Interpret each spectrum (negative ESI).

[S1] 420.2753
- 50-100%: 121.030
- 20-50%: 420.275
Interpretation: Tentative composition C24H38NO5-. Collision energy 27.5.
Peak formulas, by exact mass: 121.030 C7H5O2-; 420.275 precursor

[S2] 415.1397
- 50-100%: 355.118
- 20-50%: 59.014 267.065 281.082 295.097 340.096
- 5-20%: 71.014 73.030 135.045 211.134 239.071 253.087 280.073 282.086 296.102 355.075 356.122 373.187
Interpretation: C22H23O8-; most likely C20H20O6 as [M+CH3COO]-. No structure assigned. Collision energy 27.5.

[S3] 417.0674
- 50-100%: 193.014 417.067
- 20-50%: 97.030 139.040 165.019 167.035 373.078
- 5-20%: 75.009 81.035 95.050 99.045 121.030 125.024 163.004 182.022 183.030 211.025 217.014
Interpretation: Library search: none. Formula: undetermined. Precursor loses CO2 to 373.078. Fragments with one fitting formula: 139.040 C7H7O3-, 125.024 C6H5O3-, 99.045 C5H7O2-, 97.030 C5H5O2-, 95.050 C6H7O-, 81.035 C5H5O-, 75.009 C2H3O3-. Collision energy 27.5.

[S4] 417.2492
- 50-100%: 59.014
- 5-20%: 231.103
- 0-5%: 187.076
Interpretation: C21H37O8-; most likely C21H38O8 as [M-H]-. No structure assigned. Collision energy 27.5.
Peak formulas, by exact mass: 59.014 C2H3O2-; 187.076 C12H11O2-

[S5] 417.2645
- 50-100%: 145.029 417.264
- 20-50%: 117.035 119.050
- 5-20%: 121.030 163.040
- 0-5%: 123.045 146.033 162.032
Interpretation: Likely O=C(O)CCCCCCCCCCCCCCCOC(=O)C=Cc1ccc(O)cc1 or a close isomer (C25H38O5, [M-H]-). Class: Cinnamic acids and derivatives. Collision energy 27.5.
Peak formulas, by exact mass: 117.035 C8H5O-; 119.050 C8H7O-; 121.030 C7H5O2-; 123.045 C7H7O2-; 145.029 C9H5O2-; 163.040 C9H7O3-; 417.264 precursor
Possible structures for C25H38O5 [M-H]- (probability): 74% O=C(O)CCCCCCCCCCCCCCCOC(=O)C=Cc1ccc(O)cc1; 26% something else

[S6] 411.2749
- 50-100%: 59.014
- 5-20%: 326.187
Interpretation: Tentative composition C23H39O6-. Collision energy 27.5.
Peak formulas, by exact mass: 59.014 C2H3O2-

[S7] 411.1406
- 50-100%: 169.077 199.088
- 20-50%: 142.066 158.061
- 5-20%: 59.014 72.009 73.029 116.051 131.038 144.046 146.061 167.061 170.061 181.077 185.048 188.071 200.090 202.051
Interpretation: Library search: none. Formula: undetermined. Fragments with one fitting formula: 146.061 C9H8NO-, 142.066 C10H8N-, 116.051 C8H6N-, 73.029 C3H5O2-, 72.009 C2H2NO2-, 59.014 C2H3O2-. Collision energy 27.5.

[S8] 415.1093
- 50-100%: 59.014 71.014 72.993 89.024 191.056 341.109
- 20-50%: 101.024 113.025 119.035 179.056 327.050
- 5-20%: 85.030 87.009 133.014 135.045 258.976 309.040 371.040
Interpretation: Tentatively O=C(O)C(O)OCC1OC(OC2(CO)OC(CO)C(O)C2O)C(O)C(O)C1O or a related isomer (C14H24O14, [M-H]-). Collision energy 27.5.
Peak formulas, by exact mass: 59.014 C2H3O2-; 71.014 C3H3O2-; 72.993 C2HO3-; 85.030 C4H5O2-; 87.009 C3H3O3-; 89.024 C3H5O3-; 101.024 C4H5O3-; 113.025 C5H5O3-; 119.035 C4H7O4-; 133.014 C4H5O5-; 135.045 C8H7O2-; 179.056 C6H11O6-; 191.056 C7H11O6-; 341.109 C12H21O11-
Possible structures for C14H24O14 [M-H]- (probability): 65% O=C(O)C(O)OCC1OC(OC2(CO)OC(CO)C(O)C2O)C(O)C(O)C1O; 3% O=C(O)COOCC1OC(OC2(CO)OC(CO)C(O)C2O)C(O)C(O)C1O; 32% something else

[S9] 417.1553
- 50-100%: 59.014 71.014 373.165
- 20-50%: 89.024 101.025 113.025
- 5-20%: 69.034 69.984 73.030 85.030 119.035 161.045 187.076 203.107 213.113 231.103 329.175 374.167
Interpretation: C22H25O8-; most likely C22H26O8 as [M-H]-. No structure assigned. Collision energy 27.5.
Peak formulas, by exact mass: 59.014 C2H3O2-; 69.034 C4H5O-; 71.014 C3H3O2-; 73.030 C3H5O2-; 85.030 C4H5O2-; 89.024 C3H5O3-; 101.025 C4H5O3-; 113.025 C5H5O3-; 119.035 C4H7O4-; 161.045 C6H9O5-; 187.076 C12H11O2-; 213.113 C11H17O4-; 231.103 C14H15O3-

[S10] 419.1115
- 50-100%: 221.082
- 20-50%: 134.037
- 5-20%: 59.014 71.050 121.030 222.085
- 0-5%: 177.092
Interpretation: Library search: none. Formula: undetermined. Fragments with one fitting formula: 71.050 C4H7O-, 59.014 C2H3O2-. Collision energy 27.5.

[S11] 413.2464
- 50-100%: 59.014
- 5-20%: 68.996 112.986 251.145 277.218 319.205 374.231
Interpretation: Tentative composition C23H38ClO4-. Collision energy 27.5.
Peak formulas, by exact mass: 59.014 C2H3O2-; 277.218 C18H29O2-; 319.205 C17H32ClO3-

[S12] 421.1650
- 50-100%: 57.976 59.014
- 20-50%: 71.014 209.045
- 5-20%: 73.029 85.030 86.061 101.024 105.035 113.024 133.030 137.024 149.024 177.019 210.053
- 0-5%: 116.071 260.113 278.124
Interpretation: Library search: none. Formula: undetermined. Fragments with one fitting formula: 137.024 C7H5O3-, 113.024 C5H5O3-, 101.024 C4H5O3-, 86.061 C4H8NO-, 85.030 C4H5O2-, 73.029 C3H5O2-, 71.014 C3H3O2-, 59.014 C2H3O2-. Collision energy 27.5.

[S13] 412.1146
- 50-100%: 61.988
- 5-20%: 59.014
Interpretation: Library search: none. Tentative formulas, best first: C18H20F2N3O4S-, score 0.46; C20H18N3O7-, score 0.30. Fragments with one fitting formula: 59.014 C2H3O2-. Collision energy 27.5.

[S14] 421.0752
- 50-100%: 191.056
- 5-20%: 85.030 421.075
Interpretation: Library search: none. Tentative formulas, best first: C12H22O14P-, score 0.45; C23H17O6S-, score 0.25. Fragments with one fitting formula: 85.030 C4H5O2-. Collision energy 27.5.

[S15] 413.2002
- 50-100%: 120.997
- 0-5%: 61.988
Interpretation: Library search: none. Tentative formulas, best first: C23H30N2O3P-, score 0.12. Collision energy 27.5.

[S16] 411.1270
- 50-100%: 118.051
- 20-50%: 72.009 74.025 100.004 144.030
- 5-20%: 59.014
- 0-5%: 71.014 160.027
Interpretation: Likely N6-Threonylcarbamoyladenosine, CC(O)C(NC(=O)Nc1ncnc2c1ncn2C1OC(CO)C(O)C1O)C(=O)O (C15H20N6O8, [M-H]-). Collision energy 27.5.
Peak formulas, by exact mass: 59.014 C2H3O2- acetate or sugar cross-ring ion; 71.014 C3H3O2-; 72.009 C2H2NO2-; 74.025 C2H4NO2- glycinate; 100.004 C3H2NO3-; 118.051 C4H8NO3- (*NC(C(=O)O)C(C)O); 144.030 C5H6NO4- (*C(=O)NC(C(=O)O)C(C)O)
Possible structures for C15H20N6O8 [M-H]- (probability): 86% N6-Threonylcarbamoyladenosine, CC(O)C(NC(=O)Nc1ncnc2c1ncn2C1OC(CO)C(O)C1O)C(=O)O; 14% something else

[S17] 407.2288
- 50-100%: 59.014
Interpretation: C19H35O9-; most likely C19H36O9 as [M-H]-. No structure assigned. Collision energy 27.5.
Peak formulas, by exact mass: 59.014 C2H3O2-

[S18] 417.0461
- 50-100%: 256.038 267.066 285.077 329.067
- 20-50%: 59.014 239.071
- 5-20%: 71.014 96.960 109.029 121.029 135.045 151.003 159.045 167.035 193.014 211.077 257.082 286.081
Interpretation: C19H13O11-; most likely C19H14O11 as [M-H]-. No structure assigned. Collision energy 27.5.
Peak formulas, by exact mass: 59.014 C2H3O2-; 71.014 C3H3O2-; 109.029 C6H5O2-; 121.029 C7H5O2-; 135.045 C8H7O2-; 159.045 C10H7O2-; 167.035 C8H7O4-; 193.014 C9H5O5-; 256.038 C14H8O5-•; 267.066 C16H11O4-; 285.077 C16H13O5-; 329.067 C17H13O7-

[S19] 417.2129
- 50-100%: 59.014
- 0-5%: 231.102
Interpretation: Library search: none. Tentative formulas, best first: C20H33O9-, score 0.85. Fragments with one fitting formula: 59.014 C2H3O2-. Collision energy 27.5.

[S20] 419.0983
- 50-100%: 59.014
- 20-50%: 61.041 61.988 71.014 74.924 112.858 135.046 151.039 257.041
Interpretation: Tentative composition C20H19O10-. Collision energy 27.5.
Peak formulas, by exact mass: 59.014 C2H3O2-; 71.014 C3H3O2-; 135.046 C8H7O2-; 151.039 C8H7O3-

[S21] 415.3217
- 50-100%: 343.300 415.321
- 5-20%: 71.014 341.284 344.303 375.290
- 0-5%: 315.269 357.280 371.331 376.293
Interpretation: The ion is C27H43O3-. Collision energy 27.5.

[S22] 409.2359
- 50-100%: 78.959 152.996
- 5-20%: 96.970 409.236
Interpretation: Probably LPA 16:0, C19H39O7P, as [M-H]-. Collision energy 27.5.
Peak formulas, by exact mass: 78.959 O3P-; 96.970 H2O4P-; 152.996 C3H6O5P-; 409.236 precursor

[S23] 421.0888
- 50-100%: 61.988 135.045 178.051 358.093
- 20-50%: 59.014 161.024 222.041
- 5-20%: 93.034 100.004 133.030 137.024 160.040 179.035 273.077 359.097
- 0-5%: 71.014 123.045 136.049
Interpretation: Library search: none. Formula: undetermined. Fragments with one fitting formula: 100.004 C3H2NO3-, 93.034 C6H5O-, 59.014 C2H3O2-. Collision energy 27.5.

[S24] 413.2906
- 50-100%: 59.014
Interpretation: C23H41O6-; most likely C23H42O6 as [M-H]-. No structure assigned. Collision energy 27.5.
Peak formulas, by exact mass: 59.014 C2H3O2-

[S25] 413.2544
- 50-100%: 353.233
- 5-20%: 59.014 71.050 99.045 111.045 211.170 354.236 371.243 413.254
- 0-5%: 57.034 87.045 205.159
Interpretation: The ion is C22H37O7-. Collision energy 27.5.

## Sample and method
Study organism: Adiantum capillus-veneris
Acquired on: Q Exactive
Title: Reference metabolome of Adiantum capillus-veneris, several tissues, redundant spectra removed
